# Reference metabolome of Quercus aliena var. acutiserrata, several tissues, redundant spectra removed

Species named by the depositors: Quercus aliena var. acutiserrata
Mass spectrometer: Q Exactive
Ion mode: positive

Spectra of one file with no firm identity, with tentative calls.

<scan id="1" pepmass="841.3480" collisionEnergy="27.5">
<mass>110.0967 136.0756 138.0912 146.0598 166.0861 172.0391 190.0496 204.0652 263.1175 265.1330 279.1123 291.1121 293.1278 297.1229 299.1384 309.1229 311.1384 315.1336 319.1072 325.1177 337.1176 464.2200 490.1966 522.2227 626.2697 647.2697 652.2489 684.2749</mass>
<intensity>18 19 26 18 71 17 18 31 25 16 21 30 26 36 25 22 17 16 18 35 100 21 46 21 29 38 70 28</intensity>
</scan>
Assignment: Fragment formulas: 652.2489 C33H38N3O11+, 490.1966 C27H28N3O6+, 337.1176 C19H17N2O4+, 166.0861 C9H12NO2+. [M+H]+ of C41H52N4O15; a weak lead is COC(=O)C1C(=O)c2c([nH]c(Cc3[nH]c(C=O)c(C)c3CCOC3OC(CO)C(O)C(O)C3O)c2C)C1c1[nH]c(CC2NC(=O)C(C(O)CO)=C2C)c(C)c1CCC(=O)O or something close to it. Class: Tetrapyrroles and derivatives.
Candidates for C41H52N4O15 [M+H]+, with the chance of each: COC(=O)C1C(=O)c2c([nH]c(Cc3[nH]c(C=O)c(C)c3CCOC3OC(CO)C(O)C(O)C3O)c2C)C1c1[nH]c(CC2NC(=O)C(C(O)CO)=C2C)c(C)c1CCC(=O)O (0.56) | COC(=O)C1C(=O)c2c([nH]c(Cc3[nH]c(C=O)c(C)c3CCO)c2C)C1c1[nH]c(CC2NC(=O)C(C(O)CO)=C2C)c(C)c1CCC(=O)OC1OC(CO)C(O)C(O)C1O (in silico) (0.03) | something else (0.41)

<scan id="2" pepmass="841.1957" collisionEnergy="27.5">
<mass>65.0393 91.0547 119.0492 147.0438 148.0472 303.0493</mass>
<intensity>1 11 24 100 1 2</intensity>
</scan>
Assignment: Peaks explained: 147.0438 C9H7O2+, 119.0492 C8H7O+, 91.0547 C7H7+. Tentative composition C43H37O18+.

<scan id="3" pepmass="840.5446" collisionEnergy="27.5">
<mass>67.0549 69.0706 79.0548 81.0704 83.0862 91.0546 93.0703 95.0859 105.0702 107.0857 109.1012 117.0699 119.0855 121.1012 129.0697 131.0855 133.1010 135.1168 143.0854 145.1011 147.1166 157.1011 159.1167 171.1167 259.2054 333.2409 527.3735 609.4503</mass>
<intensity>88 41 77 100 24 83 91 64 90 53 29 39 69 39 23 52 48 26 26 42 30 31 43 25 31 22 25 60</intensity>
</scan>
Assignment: Low-mass fragments fit 105.0702 C8H9+, 93.0703 C7H9+, 81.0704 C6H9+.

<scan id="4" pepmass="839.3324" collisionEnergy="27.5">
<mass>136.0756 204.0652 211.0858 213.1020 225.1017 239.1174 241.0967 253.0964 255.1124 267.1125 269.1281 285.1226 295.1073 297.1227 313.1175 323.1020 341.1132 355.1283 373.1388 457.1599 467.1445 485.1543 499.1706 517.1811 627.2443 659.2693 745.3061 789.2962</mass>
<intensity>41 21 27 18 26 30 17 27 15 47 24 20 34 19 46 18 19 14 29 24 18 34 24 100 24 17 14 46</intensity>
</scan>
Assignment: Precursor loses C6H12O6 to 659.2693. Low-mass fragments fit 136.0756 C8H10NO+.

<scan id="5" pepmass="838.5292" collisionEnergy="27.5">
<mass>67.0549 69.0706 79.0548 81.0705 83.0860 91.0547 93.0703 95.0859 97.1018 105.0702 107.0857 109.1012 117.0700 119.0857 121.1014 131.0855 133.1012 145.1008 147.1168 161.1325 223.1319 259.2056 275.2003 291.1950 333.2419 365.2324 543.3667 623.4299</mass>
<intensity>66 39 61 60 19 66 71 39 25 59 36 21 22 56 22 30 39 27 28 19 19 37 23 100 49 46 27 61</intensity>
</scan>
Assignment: Assigned ions: 291.1950 C18H27O3+, 93.0703 C7H9+. Tentative composition C45H76NO13+.

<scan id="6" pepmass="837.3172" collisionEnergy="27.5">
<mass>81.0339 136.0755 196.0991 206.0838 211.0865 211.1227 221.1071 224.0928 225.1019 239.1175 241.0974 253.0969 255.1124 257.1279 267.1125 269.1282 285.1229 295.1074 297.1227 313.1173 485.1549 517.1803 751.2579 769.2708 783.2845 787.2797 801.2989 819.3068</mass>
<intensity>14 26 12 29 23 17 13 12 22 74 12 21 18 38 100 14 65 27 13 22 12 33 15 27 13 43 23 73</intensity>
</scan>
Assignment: Precursor loses H2O to 819.3068, 2 H2O to 801.2989. Low-mass fragments fit 136.0755 C8H10NO+, 81.0339 C5H5O+.

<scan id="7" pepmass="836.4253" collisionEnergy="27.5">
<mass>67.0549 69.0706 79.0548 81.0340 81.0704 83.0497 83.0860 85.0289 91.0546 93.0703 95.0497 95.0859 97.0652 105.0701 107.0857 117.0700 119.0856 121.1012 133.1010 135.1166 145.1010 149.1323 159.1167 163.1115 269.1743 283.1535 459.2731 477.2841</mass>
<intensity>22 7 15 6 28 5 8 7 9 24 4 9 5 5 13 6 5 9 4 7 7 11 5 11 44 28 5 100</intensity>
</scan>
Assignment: Assigned ions: 477.2841 C27H41O7+, 283.1535 C15H23O5+, 269.1743 C15H25O4+, 93.0703 C7H9+, 81.0704 C6H9+, 67.0549 C5H7+. Ion C39H66NO18+, likely [M+NH4]+ of C39H62O18; structure open.

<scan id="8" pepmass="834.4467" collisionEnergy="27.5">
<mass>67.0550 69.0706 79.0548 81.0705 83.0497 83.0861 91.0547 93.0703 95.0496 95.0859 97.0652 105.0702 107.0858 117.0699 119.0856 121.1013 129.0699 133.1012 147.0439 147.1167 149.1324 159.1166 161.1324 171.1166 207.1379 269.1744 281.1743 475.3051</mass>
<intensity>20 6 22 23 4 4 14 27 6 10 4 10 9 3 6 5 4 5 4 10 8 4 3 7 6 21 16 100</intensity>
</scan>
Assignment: Ion C40H68NO17+, likely [M+NH4]+ of C40H64O17; structure open.

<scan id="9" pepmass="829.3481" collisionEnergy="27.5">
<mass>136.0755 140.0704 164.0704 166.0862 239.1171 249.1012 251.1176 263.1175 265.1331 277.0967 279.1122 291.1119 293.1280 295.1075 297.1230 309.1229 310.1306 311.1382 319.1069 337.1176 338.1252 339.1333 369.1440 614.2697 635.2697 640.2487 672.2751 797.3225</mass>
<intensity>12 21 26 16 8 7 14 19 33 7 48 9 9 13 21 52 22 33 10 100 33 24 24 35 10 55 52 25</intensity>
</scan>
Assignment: Precursor loses CH4O to 797.3225. Low-mass fragments fit 140.0704 C7H10NO2+, 136.0755 C8H10NO+.

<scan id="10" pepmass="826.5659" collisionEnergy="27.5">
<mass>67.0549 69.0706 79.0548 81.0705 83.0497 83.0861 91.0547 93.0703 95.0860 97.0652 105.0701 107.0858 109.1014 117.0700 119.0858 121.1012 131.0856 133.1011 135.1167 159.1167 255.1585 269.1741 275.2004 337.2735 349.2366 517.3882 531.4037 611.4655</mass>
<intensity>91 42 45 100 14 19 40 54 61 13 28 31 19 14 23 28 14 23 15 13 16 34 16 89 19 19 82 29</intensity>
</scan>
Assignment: Low-mass fragments fit 95.0860 C7H11+, 93.0703 C7H9+, 81.0705 C6H9+.

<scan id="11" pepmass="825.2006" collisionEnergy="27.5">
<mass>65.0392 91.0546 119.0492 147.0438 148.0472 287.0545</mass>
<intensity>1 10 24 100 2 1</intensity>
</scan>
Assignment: Main product ions: 147.0438 C9H7O2+, 119.0492 C8H7O+, 91.0546 C7H7+. [M+H]+ of C43H36O17; a weak lead is CC(=O)OC1C(COC(=O)C=Cc2ccc(O)cc2)OC(Oc2c(-c3ccc(O)cc3)oc3cc(O)cc(O)c3c2=O)C(OC(=O)C=Cc2ccc(O)cc2)C1OC(C)=O or something close to it. Class: Flavonoids.
Candidates for C43H36O17 [M+H]+, with the chance of each: CC(=O)OC1C(COC(=O)C=Cc2ccc(O)cc2)OC(Oc2c(-c3ccc(O)cc3)oc3cc(O)cc(O)c3c2=O)C(OC(=O)C=Cc2ccc(O)cc2)C1OC(C)=O (0.35) | CC(=O)OCC1OC(Oc2c(-c3ccc(O)cc3)oc3cc(O)cc(O)c3c2=O)C(OC(=O)C=Cc2ccc(O)cc2)C(OC(C)=O)C1OC(=O)C=Cc1ccc(O)cc1 (0.24) | CC(=O)OC1C(Oc2c(-c3ccc(O)cc3)oc3cc(O)cc(O)c3c2=O)OC(COC(=O)C=Cc2ccc(O)cc2)C(OC(=O)C=Cc2ccc(O)cc2)C1OC(C)=O (0.16) | something else (0.25)

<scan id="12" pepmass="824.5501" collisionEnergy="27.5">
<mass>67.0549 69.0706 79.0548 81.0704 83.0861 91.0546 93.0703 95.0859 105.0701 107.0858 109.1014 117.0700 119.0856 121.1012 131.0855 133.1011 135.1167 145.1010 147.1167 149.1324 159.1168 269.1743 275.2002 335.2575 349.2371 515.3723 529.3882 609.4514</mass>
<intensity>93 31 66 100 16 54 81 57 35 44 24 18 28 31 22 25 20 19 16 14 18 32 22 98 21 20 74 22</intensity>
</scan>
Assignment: Low-mass fragments fit 93.0703 C7H9+, 81.0704 C6H9+, 79.0548 C6H7+.

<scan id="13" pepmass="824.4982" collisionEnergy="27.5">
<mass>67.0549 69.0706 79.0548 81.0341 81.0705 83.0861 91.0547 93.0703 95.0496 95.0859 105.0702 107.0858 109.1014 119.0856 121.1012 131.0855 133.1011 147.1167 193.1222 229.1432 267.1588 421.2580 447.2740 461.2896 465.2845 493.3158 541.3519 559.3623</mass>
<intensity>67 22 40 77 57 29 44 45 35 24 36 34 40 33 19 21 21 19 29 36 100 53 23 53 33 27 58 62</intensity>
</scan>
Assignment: Low-mass fragments fit 93.0703 C7H9+, 81.0705 C6H9+, 81.0341 C5H5O+.

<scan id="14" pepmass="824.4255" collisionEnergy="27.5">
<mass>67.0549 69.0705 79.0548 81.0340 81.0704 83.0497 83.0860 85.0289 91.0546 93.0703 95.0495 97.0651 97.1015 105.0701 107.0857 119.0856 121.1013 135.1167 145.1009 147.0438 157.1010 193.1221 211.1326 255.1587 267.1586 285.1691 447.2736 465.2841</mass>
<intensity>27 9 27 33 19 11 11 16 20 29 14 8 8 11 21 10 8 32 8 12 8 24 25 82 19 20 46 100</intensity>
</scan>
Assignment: Fragments: 465.2841 C26H41O7+, 447.2736 C26H39O6+, 255.1587 C14H23O4+. Ion C38H66NO18+, likely [M+NH4]+ of C38H62O18; structure open.

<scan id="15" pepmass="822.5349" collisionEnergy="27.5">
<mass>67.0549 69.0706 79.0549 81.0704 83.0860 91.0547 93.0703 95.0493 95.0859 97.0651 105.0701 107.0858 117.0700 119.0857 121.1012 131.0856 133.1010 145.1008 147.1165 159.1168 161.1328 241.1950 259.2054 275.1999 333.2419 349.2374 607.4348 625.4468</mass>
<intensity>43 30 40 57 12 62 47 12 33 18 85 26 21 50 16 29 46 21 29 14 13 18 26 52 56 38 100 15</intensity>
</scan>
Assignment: Low-mass fragments fit 105.0701 C8H9+, 91.0547 C7H7+, 81.0704 C6H9+.
